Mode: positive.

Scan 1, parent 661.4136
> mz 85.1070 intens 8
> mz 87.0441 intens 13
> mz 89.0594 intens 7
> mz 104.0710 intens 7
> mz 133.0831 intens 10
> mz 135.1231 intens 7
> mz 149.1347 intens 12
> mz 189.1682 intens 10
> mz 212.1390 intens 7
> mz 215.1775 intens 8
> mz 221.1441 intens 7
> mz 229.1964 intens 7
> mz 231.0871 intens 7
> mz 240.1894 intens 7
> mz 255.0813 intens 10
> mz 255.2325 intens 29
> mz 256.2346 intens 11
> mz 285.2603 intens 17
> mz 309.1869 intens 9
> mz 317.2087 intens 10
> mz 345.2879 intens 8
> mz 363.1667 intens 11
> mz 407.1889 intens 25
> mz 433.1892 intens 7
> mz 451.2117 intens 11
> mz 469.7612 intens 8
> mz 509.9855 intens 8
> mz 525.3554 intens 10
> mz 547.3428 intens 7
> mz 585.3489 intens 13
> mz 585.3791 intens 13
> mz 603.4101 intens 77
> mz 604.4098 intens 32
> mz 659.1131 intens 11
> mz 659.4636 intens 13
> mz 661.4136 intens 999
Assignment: Ion formula C32H62NaO12+; adduct and structure open. A better scan would help confirm this. Observed at 6.9 min.

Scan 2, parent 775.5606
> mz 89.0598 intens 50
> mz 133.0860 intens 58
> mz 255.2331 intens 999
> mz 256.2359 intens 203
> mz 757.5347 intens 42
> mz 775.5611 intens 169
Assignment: Ion formula probably C39H81O14+. What was isolated is the M+2 isotope of that ion. Observed at 6.9 min.

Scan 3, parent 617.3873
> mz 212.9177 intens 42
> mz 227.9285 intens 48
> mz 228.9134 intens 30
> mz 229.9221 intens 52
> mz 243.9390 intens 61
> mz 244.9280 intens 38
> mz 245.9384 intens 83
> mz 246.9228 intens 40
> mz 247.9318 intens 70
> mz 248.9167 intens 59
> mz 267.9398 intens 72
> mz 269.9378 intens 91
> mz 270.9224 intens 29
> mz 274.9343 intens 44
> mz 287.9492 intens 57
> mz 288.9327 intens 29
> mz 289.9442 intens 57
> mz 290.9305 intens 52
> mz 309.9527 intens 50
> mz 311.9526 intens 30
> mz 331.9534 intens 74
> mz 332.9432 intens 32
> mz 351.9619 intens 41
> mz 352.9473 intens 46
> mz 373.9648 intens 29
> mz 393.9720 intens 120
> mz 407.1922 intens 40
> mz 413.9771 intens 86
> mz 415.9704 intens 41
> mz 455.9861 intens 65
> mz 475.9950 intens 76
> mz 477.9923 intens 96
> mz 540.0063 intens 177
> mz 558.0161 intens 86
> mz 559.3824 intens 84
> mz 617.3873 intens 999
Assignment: Ion formula probably C30H58NaO11+. A better scan would help confirm this. Observed at 6.9 min.

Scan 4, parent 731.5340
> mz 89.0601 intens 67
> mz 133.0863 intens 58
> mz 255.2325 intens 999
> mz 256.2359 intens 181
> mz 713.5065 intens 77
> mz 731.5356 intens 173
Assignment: Small ions: 89.0601 C4H9O2+. Formula: undetermined. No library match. Observed at 6.9 min.

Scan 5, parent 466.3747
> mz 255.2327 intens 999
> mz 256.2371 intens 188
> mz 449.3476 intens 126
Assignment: Tentatively CCCCCCCCCCCCCC(=O)OCCOCCOCCOCCOCCO or a related isomer (C24H48O7, [M+NH4]+). Estimated probability 0.67. Observed at 7.0 min.
Assigned peaks: 449.3476 = C24H49O7+ (loss of NH3) | 255.2327 = C16H31O2+
Candidates for C24H48O7 [M+NH4]+, with the chance of each: CCCCCCCCCCCCCC(=O)OCCOCCOCCOCCOCCO 0.67 | other 0.33

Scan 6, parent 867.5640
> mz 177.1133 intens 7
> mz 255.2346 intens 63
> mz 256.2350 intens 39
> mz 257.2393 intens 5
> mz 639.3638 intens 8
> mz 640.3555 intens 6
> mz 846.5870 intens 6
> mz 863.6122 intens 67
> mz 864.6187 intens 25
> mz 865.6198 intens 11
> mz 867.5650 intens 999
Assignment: Ion formula probably C42H84NaO16+. Another ion of the same compound would help confirm this. Observed at 6.8 min.

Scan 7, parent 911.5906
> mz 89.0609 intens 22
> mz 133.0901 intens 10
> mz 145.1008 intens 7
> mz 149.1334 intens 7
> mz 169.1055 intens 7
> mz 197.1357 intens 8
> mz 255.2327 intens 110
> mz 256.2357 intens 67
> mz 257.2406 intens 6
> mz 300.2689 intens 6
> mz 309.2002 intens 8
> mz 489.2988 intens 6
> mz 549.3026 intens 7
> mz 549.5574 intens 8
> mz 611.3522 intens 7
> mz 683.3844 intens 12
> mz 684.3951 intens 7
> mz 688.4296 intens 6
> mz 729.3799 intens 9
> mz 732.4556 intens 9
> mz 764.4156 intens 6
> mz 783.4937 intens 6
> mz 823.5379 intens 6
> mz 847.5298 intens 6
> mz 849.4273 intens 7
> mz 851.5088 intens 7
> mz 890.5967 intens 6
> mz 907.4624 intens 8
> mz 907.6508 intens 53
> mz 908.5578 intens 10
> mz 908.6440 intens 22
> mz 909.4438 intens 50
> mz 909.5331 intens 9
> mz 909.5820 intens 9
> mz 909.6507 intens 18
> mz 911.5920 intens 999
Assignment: [M+Na]+ of C44H88O17; probably CCCCCCCCCCCCCC(=O)OCCOCCOCCOCCOCCOCCOCCOCCOCCOCCOCCOCCOCCOCCOCCO or a near isomer. Observed at 6.8 min.

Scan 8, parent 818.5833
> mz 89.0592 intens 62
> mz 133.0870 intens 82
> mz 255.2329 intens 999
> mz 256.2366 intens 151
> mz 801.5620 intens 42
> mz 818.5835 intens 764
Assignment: [M+NH4]+ of C40H80O15; probably CCCCCCCCCCCCCC(=O)OCCOCCOCCOCCOCCOCCOCCOCCOCCOCCOCCOCCOCCO or a near isomer. Estimated probability 0.78. Observed at 6.8 min.
Assigned peaks: 818.5835 = C40H84NO15+ precursor | 255.2329 = C16H31O2+ | 89.0592 = C4H9O2+
Candidates for C40H80O15 [M+NH4]+, with the chance of each: CCCCCCCCCCCCCC(=O)OCCOCCOCCOCCOCCOCCOCCOCCOCCOCCOCCOCCOCCO 0.78 | other 0.22

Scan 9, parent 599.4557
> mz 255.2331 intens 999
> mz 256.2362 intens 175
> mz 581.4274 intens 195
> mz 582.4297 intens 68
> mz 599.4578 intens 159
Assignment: Ion formula probably C40H59N2O2+. This spectrum alone may not be enough to confirm it. Observed at 6.9 min.

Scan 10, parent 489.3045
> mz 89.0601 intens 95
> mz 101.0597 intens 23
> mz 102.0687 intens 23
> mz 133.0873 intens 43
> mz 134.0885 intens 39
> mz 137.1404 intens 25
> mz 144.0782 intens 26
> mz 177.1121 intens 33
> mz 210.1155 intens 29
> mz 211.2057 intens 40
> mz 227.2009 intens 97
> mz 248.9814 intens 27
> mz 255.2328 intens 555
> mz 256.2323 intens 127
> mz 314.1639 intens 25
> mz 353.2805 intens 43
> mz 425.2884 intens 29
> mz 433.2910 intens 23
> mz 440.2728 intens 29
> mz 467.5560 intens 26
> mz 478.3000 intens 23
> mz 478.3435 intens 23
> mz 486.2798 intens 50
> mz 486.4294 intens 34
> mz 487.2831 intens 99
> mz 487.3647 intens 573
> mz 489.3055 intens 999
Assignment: Ion formula probably C25H45O9+. This spectrum alone may not be enough to confirm it. Observed at 6.8 min.

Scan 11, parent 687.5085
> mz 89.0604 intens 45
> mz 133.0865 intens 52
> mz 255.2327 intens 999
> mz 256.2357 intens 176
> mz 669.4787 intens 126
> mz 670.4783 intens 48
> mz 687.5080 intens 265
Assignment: Ion formula probably C35H73O12+. Likely class: Organooxygen compounds. What was isolated is the M+2 isotope of that ion. Estimated probability 0.73. Observed at 6.9 min.

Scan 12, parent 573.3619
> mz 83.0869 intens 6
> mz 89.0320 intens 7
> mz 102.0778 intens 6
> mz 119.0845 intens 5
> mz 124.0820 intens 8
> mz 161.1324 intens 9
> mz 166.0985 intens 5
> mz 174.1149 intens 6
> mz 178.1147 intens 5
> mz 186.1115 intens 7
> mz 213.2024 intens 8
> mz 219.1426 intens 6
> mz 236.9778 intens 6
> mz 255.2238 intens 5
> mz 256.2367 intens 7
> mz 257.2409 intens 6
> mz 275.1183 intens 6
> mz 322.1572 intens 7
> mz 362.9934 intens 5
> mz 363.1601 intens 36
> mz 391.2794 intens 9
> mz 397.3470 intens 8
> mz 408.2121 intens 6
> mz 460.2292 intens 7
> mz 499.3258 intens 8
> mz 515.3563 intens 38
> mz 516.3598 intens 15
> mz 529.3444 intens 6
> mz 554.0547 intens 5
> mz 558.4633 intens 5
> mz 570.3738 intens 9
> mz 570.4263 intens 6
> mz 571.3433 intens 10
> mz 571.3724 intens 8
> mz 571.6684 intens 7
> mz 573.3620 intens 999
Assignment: Ion formula C28H54NaO10+; adduct and structure open. A better scan would help confirm this. Observed at 6.9 min.

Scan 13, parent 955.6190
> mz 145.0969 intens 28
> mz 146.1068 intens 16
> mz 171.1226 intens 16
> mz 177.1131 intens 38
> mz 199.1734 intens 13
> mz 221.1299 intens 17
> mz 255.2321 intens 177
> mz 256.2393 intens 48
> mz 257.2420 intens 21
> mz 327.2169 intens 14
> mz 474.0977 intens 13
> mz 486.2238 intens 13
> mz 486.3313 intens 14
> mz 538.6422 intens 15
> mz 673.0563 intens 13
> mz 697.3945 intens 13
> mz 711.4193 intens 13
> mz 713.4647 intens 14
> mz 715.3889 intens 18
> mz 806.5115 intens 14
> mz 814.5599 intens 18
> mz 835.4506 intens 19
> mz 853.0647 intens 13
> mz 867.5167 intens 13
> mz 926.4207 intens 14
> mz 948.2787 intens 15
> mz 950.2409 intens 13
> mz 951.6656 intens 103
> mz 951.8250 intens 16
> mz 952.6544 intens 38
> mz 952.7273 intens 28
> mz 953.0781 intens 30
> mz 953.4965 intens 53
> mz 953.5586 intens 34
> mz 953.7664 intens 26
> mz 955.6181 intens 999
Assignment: Ion formula C46H92NaO18+; adduct and structure open. Another ion of the same compound would help confirm this. Observed at 6.8 min.

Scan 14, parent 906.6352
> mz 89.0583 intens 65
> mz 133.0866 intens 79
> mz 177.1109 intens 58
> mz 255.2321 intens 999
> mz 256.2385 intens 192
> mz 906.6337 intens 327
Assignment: [M+NH4]+ of C44H88O17; probably CCCCCCCCCCCCCC(=O)OCCOCCOCCOCCOCCOCCOCCOCCOCCOCCOCCOCCOCCOCCOCCO or a near isomer. Likely class: Fatty Acyls. Estimated probability 0.76. Observed at 6.8 min.
Assigned peaks: 906.6337 = C44H92NO17+ precursor | 255.2321 = C16H31O2+ | 177.1109 = C8H17O4+
Candidates for C44H88O17 [M+NH4]+, with the chance of each: CCCCCCCCCCCCCC(=O)OCCOCCOCCOCCOCCOCCOCCOCCOCCOCCOCCOCCOCCOCCOCCO 0.76 | other 0.24

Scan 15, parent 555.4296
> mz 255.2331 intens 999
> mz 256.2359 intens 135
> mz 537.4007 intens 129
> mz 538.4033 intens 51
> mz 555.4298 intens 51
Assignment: Ion formula probably C29H61O9+. What was isolated is the M+2 isotope of that ion. Observed at 6.9 min.

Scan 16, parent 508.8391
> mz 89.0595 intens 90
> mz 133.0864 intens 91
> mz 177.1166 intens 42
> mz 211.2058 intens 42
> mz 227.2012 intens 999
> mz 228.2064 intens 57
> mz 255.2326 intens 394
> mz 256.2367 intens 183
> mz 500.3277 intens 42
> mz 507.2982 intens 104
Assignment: Small ions: 89.0595 C4H9O2+. Formula: undetermined. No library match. Observed at 6.8 min.

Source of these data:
Organism or sample type: Homo sapiens
Instrument: maXis impact HD
Preparation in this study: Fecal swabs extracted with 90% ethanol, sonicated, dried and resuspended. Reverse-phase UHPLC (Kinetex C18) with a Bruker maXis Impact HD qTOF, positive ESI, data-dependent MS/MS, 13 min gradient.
Material: stool (fecal swab)
Method: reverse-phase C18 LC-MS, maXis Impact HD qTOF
Extract: 90% ethanol-water
Data set: American Gut Phase 1 - Metabolomics
Repository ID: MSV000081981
